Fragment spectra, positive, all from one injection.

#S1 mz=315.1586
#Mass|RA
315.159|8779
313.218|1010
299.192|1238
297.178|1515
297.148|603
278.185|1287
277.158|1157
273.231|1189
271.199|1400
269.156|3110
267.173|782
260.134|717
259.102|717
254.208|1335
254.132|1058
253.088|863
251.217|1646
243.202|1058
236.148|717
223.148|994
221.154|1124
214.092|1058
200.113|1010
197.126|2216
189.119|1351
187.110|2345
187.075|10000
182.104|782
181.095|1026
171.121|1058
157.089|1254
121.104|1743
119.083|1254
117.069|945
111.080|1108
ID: Ion formula probably C19H23O4+. Elutes at 4.5 min.

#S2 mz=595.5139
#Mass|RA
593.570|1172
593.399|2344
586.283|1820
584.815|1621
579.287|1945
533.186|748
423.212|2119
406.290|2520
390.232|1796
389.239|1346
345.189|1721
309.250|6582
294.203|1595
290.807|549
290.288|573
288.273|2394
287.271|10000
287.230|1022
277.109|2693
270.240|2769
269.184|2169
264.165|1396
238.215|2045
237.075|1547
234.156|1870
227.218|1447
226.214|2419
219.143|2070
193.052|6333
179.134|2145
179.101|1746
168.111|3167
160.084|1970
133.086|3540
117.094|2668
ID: C32H68N4NaO4+; most likely C16H34N2O2 as [2M+Na]+. No structure assigned. Another ion of the same compound would help confirm this. (p = 0.73). Elutes at 4.5 min.
Peak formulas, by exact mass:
- 287.230 = C15H31N2O3+
- 270.240 = C16H32NO2+
- 226.214 = C14H28NO+
- 219.143 = C8H19N4O3+
- 179.101 = C6H15N2O4+

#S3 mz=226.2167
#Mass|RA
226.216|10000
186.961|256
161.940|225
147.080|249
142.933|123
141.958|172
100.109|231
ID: Ion formula probably C14H28NO+. Another ion of the same compound would help confirm this. Elutes at 4.6 min.

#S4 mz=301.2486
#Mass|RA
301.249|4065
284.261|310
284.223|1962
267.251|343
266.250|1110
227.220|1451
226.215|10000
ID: Ion formula probably C16H33N2O3+. This scan alone may not settle the call. (p = 0.77). Elutes at 4.6 min.
Peak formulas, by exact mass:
- 301.249 = precursor
- 284.223 = C16H30NO3+ loss of NH3
- 226.215 = C14H28NO+ loss of C2H5NO2

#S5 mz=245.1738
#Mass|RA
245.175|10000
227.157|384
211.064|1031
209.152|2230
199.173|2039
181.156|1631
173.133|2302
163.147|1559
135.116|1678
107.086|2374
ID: C13H25O4+; most likely C13H24O4 as [M+H]+. No structure assigned. (p = 0.81). Elutes at 4.6 min.
Peak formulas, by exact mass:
- 245.175 = precursor
- 209.152 = C13H21O2+ loss of 2 H2O
- 173.133 = C13H17+ loss of H8O4
- 163.147 = C12H19+ loss of CH6O4
- 135.116 = C10H15+
- 107.086 = C8H11+

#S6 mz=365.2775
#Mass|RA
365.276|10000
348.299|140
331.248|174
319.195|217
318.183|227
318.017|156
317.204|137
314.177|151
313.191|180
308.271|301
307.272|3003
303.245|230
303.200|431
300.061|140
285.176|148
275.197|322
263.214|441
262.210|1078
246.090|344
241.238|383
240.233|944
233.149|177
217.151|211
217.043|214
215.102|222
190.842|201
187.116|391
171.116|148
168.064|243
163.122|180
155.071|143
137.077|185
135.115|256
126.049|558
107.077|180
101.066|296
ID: Likely Lauramidopropyl betaine, CCCCCCCCCCCC(=O)NCCC[N+](C)(C)CC(=O)[O-] or a close isomer (C19H38N2O3, [M+Na]+). (p = 0.89). Elutes at 4.6 min.
Structure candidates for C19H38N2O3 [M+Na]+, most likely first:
- Lauramidopropyl betaine, CCCCCCCCCCCC(=O)NCCC[N+](C)(C)CC(=O)[O-]: 0.89
- something else: 0.11
Peak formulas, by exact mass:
- 365.276 = precursor
- 275.197 = C16H28NaO2+ loss of C3H10N2O
- 240.233 = C15H30NO+
- 233.149 = C13H22NaO2+
- 155.071 = C8H11O3+

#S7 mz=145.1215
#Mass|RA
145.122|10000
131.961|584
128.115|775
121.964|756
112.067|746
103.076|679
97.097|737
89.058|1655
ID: C8H17O2+; most likely C8H16O2 as [M+H]+. No structure assigned. Elutes at 4.7 min.

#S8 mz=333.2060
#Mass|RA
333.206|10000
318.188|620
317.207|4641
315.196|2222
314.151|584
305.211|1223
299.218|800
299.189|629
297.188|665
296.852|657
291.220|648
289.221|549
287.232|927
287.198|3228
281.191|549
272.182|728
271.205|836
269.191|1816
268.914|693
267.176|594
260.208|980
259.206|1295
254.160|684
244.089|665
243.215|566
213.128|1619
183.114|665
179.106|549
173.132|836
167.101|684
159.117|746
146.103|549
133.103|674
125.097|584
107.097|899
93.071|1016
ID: Composition C20H29O4+; not identified further. (p = 0.99). Elutes at 4.7 min.
Peak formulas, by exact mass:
- 333.206 = precursor
- 315.196 = C20H27O3+ loss of H2O
- 305.211 = C19H29O3+ loss of CO
- 297.188 = C20H25O2+ loss of 2 H2O
- 287.198 = C19H27O2+ loss of CH2O2
- 271.205 = C19H27O+ loss of CH2O3
- 269.191 = C19H25O+ loss of CH2O2 + H2O
- 267.176 = C19H23O+ loss of CH6O3
- 259.206 = C18H27O+ loss of C2H2O3
- 213.128 = C15H17O+
- 179.106 = C11H15O2+
- 173.132 = C13H17+
- 159.117 = C12H15+
- 133.103 = C10H13+
- 125.097 = C8H13O+
- 93.071 = C7H9+

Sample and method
Sample origin: Homo sapiens
Mass spectrometer: maXis
Study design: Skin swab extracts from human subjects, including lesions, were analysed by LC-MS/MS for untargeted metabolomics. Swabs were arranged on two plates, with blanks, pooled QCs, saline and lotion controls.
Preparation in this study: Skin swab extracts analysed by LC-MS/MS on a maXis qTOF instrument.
Material: skin swab extract
Data set: skin swabs
Keywords: skin swabs, lesions
